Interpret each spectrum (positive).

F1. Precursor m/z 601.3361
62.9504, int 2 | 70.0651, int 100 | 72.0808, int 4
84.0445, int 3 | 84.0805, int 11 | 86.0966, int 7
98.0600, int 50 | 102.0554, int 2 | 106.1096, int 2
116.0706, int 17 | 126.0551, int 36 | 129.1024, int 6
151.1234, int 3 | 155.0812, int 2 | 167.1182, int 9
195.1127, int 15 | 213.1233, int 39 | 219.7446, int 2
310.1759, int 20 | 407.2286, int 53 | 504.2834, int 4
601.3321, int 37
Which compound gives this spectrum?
[M+H]+ of C30H44N6O7; probably O=C(O)C1CCCN1C(=O)C1CCCN1C(=O)C1CCCN1C(=O)C1CCCN1C(=O)C1CCCN1C(=O)C1CCCN1 or a near isomer. It comes off at 202 s.
Possible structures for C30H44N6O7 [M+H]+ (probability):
  O=C(O)C1CCCN1C(=O)C1CCCN1C(=O)C1CCCN1C(=O)C1CCCN1C(=O)C1CCCN1C(=O)C1CCCN1: 0.74
  not listed: 0.26
Annotated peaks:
  601.3321: precursor
  407.2286: C20H31N4O5+
  310.1759: C15H24N3O4+
  213.1233: C10H17N2O3+
  195.1127: C10H15N2O2+
  167.1182: C9H15N2O+
  129.1024: C6H13N2O+
  126.0551: C6H8NO2+
  116.0706: C5H10NO2+
  98.0600: C5H8NO+
  86.0966: C5H12N+
  84.0805: C5H10N+
  72.0808: C4H10N+
  70.0651: C4H8N+

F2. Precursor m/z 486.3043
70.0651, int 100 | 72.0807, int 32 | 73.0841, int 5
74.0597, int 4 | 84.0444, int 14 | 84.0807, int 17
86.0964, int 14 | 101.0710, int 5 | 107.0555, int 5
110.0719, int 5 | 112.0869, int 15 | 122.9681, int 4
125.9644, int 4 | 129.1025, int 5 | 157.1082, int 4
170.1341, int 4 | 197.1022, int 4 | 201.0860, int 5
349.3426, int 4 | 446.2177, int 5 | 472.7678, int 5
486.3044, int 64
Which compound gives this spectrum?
Likely formula C21H39N7O6 ([M+H]+, ion C21H40N7O6+). It comes off at 196 s.
Possible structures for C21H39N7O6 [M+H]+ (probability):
  CCC(C)C(NC(=O)C(NC(=O)C1CCCN1C(=O)C(N)CCCNC(=N)N)C(C)O)C(=O)O (in silico): 0.09
  CC(C)CC(NC(=O)C(NC(=O)C1CCCN1C(=O)C(N)CCCNC(=N)N)C(C)O)C(=O)O (in silico): 0.07
  not listed: 0.84
Annotated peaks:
  486.3044: precursor
  201.0860: C8H13N2O4+
  157.1082: C6H13N4O+
  129.1025: C6H13N2O+
  112.0869: C5H10N3+
  110.0719: C5H8N3+
  101.0710: C4H9N2O+
  86.0964: C5H12N+
  84.0807: C5H10N+
  84.0444: C4H6NO+
  74.0597: C3H8NO+
  72.0807: C4H10N+
  70.0651: C4H8N+

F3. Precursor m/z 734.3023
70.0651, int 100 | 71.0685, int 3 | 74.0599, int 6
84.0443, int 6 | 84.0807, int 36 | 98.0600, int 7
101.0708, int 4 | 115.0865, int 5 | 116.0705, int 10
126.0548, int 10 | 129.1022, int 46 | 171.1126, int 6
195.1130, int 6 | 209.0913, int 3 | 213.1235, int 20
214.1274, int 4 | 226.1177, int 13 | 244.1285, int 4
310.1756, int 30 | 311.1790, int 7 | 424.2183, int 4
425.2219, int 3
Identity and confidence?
Tentative composition C29H48N7O13S+. It comes off at 199 s.
Annotated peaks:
  310.1756: C15H24N3O4+
  226.1177: C10H16N3O3+
  213.1235: C10H17N2O3+
  195.1130: C10H15N2O2+
  171.1126: C8H15N2O2+
  129.1022: C6H13N2O+
  126.0548: C6H8NO2+
  116.0705: C5H10NO2+
  115.0865: C5H11N2O+
  101.0708: C4H9N2O+
  98.0600: C5H8NO+
  84.0807: C5H10N+
  84.0443: C4H6NO+
  74.0599: C3H8NO+
  70.0651: C4H8N+

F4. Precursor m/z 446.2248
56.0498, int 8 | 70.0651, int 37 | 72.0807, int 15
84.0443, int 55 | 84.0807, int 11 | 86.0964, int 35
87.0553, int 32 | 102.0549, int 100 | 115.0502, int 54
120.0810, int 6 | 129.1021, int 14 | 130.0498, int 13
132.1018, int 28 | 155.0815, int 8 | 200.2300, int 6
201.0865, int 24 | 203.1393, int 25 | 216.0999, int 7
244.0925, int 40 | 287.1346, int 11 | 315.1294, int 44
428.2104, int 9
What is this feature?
Tentatively CC(C)CC(NC(=O)C(C)NC(=O)C(CCC(=O)O)NC(=O)CNC(=O)CN)C(=O)O or a related isomer (C18H31N5O8, [M+H]+). Class: Carboxylic acids and derivatives. It comes off at 201 s.
Possible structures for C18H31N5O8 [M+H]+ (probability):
  CC(C)CC(NC(=O)C(C)NC(=O)C(CCC(=O)O)NC(=O)CNC(=O)CN)C(=O)O: 0.18
  not listed: 0.82
Annotated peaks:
  315.1294: C12H19N4O6+
  287.1346: C11H19N4O5+
  244.0925: C9H14N3O5+
  203.1393: C9H19N2O3+
  201.0865: C8H13N2O4+
  155.0815: C7H11N2O2+
  132.1018: C6H14NO2+
  130.0498: C5H8NO3+
  129.1021: C6H13N2O+
  120.0810: C8H10N+
  115.0502: C4H7N2O2+
  102.0549: C4H8NO2+
  87.0553: C3H7N2O+
  86.0964: C5H12N+
  84.0807: C5H10N+
  84.0443: C4H6NO+
  72.0807: C4H10N+
  70.0651: C4H8N+
  56.0498: C3H6N+

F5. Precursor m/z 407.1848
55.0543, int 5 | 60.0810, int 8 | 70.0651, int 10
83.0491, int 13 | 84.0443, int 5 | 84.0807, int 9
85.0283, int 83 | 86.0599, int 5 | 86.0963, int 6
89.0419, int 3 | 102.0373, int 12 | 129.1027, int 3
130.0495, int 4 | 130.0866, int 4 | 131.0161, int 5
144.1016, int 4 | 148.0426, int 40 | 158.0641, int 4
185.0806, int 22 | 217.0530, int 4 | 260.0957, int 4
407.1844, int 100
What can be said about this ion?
By mass alone: 130.0495 C5H8NO3+, 86.0963 C5H12N+, 86.0599 C4H8NO+, 85.0283 C4H5O2+, 84.0807 C5H10N+, 84.0443 C4H6NO+, 83.0491 C5H7O+, 70.0651 C4H8N+, 60.0810 C3H10N+, 55.0543 C4H7+. Often a marker: 85.0283 (the acylcarnitine marker); isomers are possible. Ranked ion formulas (unconfirmed): C17H31N2O7S+ (score 0.15, explains 97%). It comes off at 196 s.

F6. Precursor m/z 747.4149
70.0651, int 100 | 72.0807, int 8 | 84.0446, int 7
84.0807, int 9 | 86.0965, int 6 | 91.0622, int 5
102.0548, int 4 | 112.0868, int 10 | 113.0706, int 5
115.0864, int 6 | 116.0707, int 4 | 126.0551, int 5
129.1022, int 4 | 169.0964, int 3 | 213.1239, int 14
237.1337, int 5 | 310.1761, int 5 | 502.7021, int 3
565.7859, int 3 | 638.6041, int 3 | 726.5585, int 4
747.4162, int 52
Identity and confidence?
By mass alone: 126.0551 C6H8NO2+, 115.0864 C5H11N2O+, 113.0706 C5H9N2O+, 112.0868 C5H10N3+, 86.0965 C5H12N+, 84.0807 C5H10N+, 84.0446 C4H6NO+, 72.0807 C4H10N+, 70.0651 C4H8N+. Often a marker: 70.0651 (proline immonium); isomers are possible. It comes off at 211 s.

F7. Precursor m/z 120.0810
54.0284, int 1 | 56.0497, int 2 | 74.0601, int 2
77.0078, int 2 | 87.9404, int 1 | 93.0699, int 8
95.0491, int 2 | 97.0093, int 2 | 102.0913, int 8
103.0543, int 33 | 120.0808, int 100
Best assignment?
Composition C8H10N+; not identified further. This scan alone may not settle the call. It comes off at 205 s.
Annotated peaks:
  120.0808: precursor
  103.0543: C8H7+ (NH3 lost)
  93.0699: C7H9+ (HCN lost)
  56.0497: C3H6N+ (C5H4 lost)

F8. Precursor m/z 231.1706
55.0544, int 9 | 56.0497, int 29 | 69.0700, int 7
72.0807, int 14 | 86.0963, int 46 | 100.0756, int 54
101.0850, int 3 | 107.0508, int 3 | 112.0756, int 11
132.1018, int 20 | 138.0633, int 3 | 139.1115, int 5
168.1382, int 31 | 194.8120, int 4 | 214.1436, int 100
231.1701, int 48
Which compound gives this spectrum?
Tentatively 2-(5-aminopentanoylamino)-4-methylpentanoic acid, CC(C)CC(NC(=O)CCCCN)C(=O)O or a related isomer (C11H22N2O3, [M+H]+). It comes off at 206 s.
Possible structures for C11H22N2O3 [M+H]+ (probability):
  2-(5-aminopentanoylamino)-4-methylpentanoic acid, CC(C)CC(NC(=O)CCCCN)C(=O)O: 0.56
  not listed: 0.44
Annotated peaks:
  231.1701: precursor
  214.1436: C11H20NO3+ (NH3 lost)
  168.1382: C10H18NO+ (CH5NO2 lost)
  139.1115: C9H15O+ (C2H8N2O2 lost)
  132.1018: C6H14NO2+ (C5H9NO lost)
  112.0756: C6H10NO+
  100.0756: C5H10NO+
  86.0963: C5H12N+
  72.0807: C4H10N+
  69.0700: C5H9+
  56.0497: C3H6N+
  55.0544: C4H7+

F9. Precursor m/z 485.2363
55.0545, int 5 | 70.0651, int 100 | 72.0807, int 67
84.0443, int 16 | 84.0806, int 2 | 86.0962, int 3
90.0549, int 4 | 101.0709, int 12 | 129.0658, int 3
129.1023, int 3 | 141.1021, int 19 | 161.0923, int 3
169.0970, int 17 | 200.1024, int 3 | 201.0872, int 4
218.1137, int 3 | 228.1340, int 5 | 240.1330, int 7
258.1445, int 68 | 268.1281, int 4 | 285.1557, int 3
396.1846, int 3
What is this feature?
Tentative composition C23H34N4NaO6+. Another ion of the same compound would help confirm this. It comes off at 202 s.
Annotated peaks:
  258.1445: C11H20N3O4+
  228.1340: C10H18N3O3+
  169.0970: C8H13N2O2+
  141.1021: C7H13N2O+
  101.0709: C4H9N2O+
  84.0443: C4H6NO+
  72.0807: C4H10N+
  70.0651: C4H8N+
  55.0545: C4H7+

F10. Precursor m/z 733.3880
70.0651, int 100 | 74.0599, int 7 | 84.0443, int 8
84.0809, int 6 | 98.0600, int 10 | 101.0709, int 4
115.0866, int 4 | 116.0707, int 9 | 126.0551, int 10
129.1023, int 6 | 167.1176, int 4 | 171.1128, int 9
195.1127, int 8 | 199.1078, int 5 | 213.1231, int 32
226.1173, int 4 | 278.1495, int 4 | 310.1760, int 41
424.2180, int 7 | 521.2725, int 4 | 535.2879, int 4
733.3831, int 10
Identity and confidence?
Tentative composition C34H53N8O10+. It comes off at 198 s.
Annotated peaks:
  733.3831: precursor
  310.1760: C15H24N3O4+
  213.1231: C10H17N2O3+
  199.1078: C9H15N2O3+
  195.1127: C10H15N2O2+
  171.1128: C8H15N2O2+
  167.1176: C9H15N2O+
  129.1023: C6H13N2O+
  126.0551: C6H8NO2+
  116.0707: C5H10NO2+
  115.0866: C5H11N2O+
  101.0709: C4H9N2O+
  98.0600: C5H8NO+
  84.0809: C5H10N+
  84.0443: C4H6NO+
  74.0599: C3H8NO+
  70.0651: C4H8N+

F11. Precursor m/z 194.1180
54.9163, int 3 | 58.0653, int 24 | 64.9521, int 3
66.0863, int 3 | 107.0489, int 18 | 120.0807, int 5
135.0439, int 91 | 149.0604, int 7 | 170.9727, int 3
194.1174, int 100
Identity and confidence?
[M]+ of C11H16NO2; best candidate, uncertain: (4-carboxyphenyl)methyl-trimethylazanium, C[N+](C)(C)Cc1ccc(C(=O)O)cc1. It comes off at 205 s.
Possible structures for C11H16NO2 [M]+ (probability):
  (4-carboxyphenyl)methyl-trimethylazanium, C[N+](C)(C)Cc1ccc(C(=O)O)cc1: 0.57
  (3-carboxyphenyl)methyl-trimethylazanium, C[N+](C)(C)Cc1cccc(C(=O)O)c1: 0.06
  not listed: 0.37
Annotated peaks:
  194.1174: precursor
  149.0604: C9H9O2+ (C2H7N lost)
  135.0439: C8H7O2+ (C3H9N lost)
  120.0807: C8H10N+ (C3H6O2 lost)
  107.0489: C7H7O+ (C4H9NO lost)
  58.0653: C3H8N+

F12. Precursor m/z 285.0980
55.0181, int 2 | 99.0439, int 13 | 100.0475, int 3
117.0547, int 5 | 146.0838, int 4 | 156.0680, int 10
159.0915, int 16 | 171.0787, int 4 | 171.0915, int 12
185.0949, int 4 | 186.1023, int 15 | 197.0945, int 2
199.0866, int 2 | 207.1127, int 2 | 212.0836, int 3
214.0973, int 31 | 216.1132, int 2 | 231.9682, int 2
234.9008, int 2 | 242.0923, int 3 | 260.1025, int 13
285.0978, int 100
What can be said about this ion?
Tentative composition C13H17O7+. Possibly formed in the source. It comes off at 210 s.

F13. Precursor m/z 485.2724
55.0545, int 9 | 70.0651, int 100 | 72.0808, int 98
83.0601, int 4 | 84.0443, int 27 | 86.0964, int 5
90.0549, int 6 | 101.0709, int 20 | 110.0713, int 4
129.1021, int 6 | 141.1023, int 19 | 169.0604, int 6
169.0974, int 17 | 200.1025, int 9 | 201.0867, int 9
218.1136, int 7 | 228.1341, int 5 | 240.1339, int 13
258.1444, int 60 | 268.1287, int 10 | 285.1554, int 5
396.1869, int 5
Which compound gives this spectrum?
Likely formula C21H36N6O7 ([M+H]+, ion C21H37N6O7+). It comes off at 199 s.
Possible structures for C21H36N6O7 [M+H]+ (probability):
  CC(NC(=O)C(C)NC(=O)C1CCCN1C(=O)C(CCC(N)=O)NC(=O)C(N)C(C)C)C(=O)O (in silico): 0.18
  not listed: 0.82
Annotated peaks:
  396.1869: C17H26N5O6+ (C4H11NO lost)
  285.1554: C12H21N4O4+
  268.1287: C12H18N3O4+
  258.1444: C11H20N3O4+
  240.1339: C11H18N3O3+
  228.1341: C10H18N3O3+
  218.1136: C8H16N3O4+
  201.0867: C8H13N2O4+
  200.1025: C8H14N3O3+
  169.0974: C8H13N2O2+
  169.0604: C7H9N2O3+
  141.1023: C7H13N2O+
  129.1021: C6H13N2O+
  101.0709: C4H9N2O+
  90.0549: C3H8NO2+
  86.0964: C5H12N+
  84.0443: C4H6NO+
  72.0808: C4H10N+
  70.0651: C4H8N+
  55.0545: C4H7+

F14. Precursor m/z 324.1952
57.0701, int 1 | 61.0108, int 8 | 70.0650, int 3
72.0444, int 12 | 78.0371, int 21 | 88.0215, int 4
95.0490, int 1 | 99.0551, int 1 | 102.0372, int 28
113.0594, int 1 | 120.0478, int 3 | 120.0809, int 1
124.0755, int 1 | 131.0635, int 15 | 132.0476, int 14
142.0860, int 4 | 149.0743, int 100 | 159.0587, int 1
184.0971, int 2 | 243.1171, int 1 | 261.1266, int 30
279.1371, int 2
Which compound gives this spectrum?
By mass alone: 72.0444 C3H6NO+. Ranked ion formulas (unconfirmed): C13H30N3O4S+ (score 0.22, explains 98%). It comes off at 208 s.

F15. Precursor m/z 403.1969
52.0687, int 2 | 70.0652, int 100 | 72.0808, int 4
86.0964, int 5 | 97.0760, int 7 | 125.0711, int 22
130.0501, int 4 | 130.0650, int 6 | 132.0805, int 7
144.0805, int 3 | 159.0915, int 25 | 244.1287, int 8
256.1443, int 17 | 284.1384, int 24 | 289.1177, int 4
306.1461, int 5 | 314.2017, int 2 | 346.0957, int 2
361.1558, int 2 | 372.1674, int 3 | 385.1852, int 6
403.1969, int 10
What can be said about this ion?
[M+H]+ of C20H26N4O5; probably CC(O)C(NC(=O)C(Cc1c[nH]c2ccccc12)NC(=O)C1CCCN1)C(=O)O or a near isomer. It comes off at 210 s.
Possible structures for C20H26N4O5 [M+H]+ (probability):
  CC(O)C(NC(=O)C(Cc1c[nH]c2ccccc12)NC(=O)C1CCCN1)C(=O)O: 0.75
  not listed: 0.25
Annotated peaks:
  403.1969: precursor
  385.1852: C20H25N4O4+ (H2O lost)
  284.1384: C16H18N3O2+
  256.1443: C15H18N3O+
  244.1287: C10H18N3O4+
  159.0915: C10H11N2+
  132.0805: C9H10N+
  130.0650: C9H8N+
  125.0711: C6H9N2O+
  97.0760: C5H9N2+
  86.0964: C5H12N+
  70.0652: C4H8N+

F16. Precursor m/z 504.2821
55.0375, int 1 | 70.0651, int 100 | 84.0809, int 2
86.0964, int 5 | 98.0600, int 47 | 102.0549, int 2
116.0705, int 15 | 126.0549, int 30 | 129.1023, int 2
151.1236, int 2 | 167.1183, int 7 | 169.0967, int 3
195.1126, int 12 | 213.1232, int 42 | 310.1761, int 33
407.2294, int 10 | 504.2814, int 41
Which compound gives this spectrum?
[M+H]+ of C25H37N5O6; probably O=C(O)C1CCCN1C(=O)C1CCCN1C(=O)C1CCCN1C(=O)C1CCCN1C(=O)C1CCCN1 or a near isomer. It comes off at 196 s.
Possible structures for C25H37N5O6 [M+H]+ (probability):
  O=C(O)C1CCCN1C(=O)C1CCCN1C(=O)C1CCCN1C(=O)C1CCCN1C(=O)C1CCCN1: 0.79
  not listed: 0.21
Annotated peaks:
  504.2814: precursor
  407.2294: C20H31N4O5+ (C5H7NO lost)
  310.1761: C15H24N3O4+
  213.1232: C10H17N2O3+
  195.1126: C10H15N2O2+
  167.1183: C9H15N2O+
  126.0549: C6H8NO2+
  116.0705: C5H10NO2+
  98.0600: C5H8NO+
  86.0964: C5H12N+
  70.0651: C4H8N+

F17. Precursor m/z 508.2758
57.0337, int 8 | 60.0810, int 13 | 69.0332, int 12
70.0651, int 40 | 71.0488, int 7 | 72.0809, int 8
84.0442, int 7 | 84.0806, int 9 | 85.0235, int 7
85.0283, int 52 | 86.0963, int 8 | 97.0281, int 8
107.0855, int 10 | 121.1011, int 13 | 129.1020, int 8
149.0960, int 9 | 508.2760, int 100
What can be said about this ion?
Tentative composition C24H38N5O7+. Another ion of the same compound would help confirm this. It comes off at 207 s.
Annotated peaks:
  508.2760: precursor
  149.0960: C10H13O+
  129.1020: C6H13N2O+
  121.1011: C9H13+
  107.0855: C8H11+
  97.0281: C5H5O2+
  86.0963: C5H12N+
  85.0283: C4H5O2+
  84.0806: C5H10N+
  84.0442: C4H6NO+
  72.0809: C4H10N+
  71.0488: C4H7O+
  70.0651: C4H8N+
  69.0332: C4H5O+
  60.0810: C3H10N+
  57.0337: C3H5O+

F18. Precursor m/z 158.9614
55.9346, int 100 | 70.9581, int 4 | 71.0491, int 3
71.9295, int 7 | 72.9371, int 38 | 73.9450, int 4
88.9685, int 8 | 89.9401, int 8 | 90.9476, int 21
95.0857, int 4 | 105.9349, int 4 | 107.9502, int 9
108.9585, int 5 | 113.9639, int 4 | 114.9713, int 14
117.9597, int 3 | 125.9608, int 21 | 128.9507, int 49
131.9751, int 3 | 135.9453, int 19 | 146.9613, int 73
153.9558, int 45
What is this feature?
Reads as inorganic or metal-containing ion. It comes off at 211 s.

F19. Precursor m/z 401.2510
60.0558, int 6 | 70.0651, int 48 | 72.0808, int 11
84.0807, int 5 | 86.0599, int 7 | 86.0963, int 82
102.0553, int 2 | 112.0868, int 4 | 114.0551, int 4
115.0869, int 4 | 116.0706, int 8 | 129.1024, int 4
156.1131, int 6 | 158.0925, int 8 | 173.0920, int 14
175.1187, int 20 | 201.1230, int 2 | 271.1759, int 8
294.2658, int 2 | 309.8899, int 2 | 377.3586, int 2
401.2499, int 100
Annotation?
Tentative composition C17H33N6O5+. It comes off at 201 s.
Annotated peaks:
  401.2499: precursor
  271.1759: C12H23N4O3+
  175.1187: C6H15N4O2+
  173.0920: C7H13N2O3+
  158.0925: C6H12N3O2+
  156.1131: C7H14N3O+
  129.1024: C6H13N2O+
  116.0706: C5H10NO2+
  115.0869: C5H11N2O+
  114.0551: C5H8NO2+
  112.0868: C5H10N3+
  86.0963: C5H12N+
  86.0599: C4H8NO+
  84.0807: C5H10N+
  72.0808: C4H10N+
  70.0651: C4H8N+

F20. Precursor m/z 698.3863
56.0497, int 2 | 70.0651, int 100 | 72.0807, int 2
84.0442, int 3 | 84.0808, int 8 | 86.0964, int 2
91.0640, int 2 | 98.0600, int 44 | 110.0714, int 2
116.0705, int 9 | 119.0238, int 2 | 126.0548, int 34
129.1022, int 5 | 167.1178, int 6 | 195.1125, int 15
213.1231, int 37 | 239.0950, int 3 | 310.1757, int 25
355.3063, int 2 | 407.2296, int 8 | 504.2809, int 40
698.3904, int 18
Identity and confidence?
[M+H]+ of C35H51N7O8; probably O=C(O)C1CCCN1C(=O)C1CCCN1C(=O)C1CCCN1C(=O)C1CCCN1C(=O)C1CCCN1C(=O)C1CCCN1C(=O)C1CCCN1 or a near isomer. It comes off at 209 s.
Possible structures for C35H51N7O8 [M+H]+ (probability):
  O=C(O)C1CCCN1C(=O)C1CCCN1C(=O)C1CCCN1C(=O)C1CCCN1C(=O)C1CCCN1C(=O)C1CCCN1C(=O)C1CCCN1: 0.72
  not listed: 0.28
Annotated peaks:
  698.3904: precursor
  504.2809: C25H38N5O6+
  310.1757: C15H24N3O4+
  213.1231: C10H17N2O3+
  195.1125: C10H15N2O2+
  167.1178: C9H15N2O+
  129.1022: C6H13N2O+
  126.0548: C6H8NO2+
  116.0705: C5H10NO2+
  98.0600: C5H8NO+
  84.0808: C5H10N+
  70.0651: C4H8N+

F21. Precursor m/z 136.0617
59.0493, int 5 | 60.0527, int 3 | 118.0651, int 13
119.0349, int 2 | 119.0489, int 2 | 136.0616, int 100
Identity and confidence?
Composition C5H6N5+; not identified further. It comes off at 190 s.

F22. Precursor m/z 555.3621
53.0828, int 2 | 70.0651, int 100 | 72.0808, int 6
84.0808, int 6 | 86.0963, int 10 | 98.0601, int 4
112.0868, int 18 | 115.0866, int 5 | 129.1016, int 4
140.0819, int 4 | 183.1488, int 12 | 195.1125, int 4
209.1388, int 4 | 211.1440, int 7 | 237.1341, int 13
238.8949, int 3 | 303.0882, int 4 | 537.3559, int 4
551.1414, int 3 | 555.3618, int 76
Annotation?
Likely formula C25H46N8O6 ([M+H]+, ion C25H47N8O6+). It comes off at 205 s.
Annotated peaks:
  555.3618: precursor
  237.1341: C11H17N4O2+
  211.1440: C11H19N2O2+
  183.1488: C10H19N2O+
  129.1016: C6H13N2O+
  115.0866: C5H11N2O+
  112.0868: C5H10N3+
  86.0963: C5H12N+
  84.0808: C5H10N+
  72.0808: C4H10N+
  70.0651: C4H8N+

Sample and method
Organism: Mus musculus
Acquired on: Q Exactive
Extract: 70% methanol
Material: kidney
Genotype: wild type
Title: BAAT knockout mouse metabolome
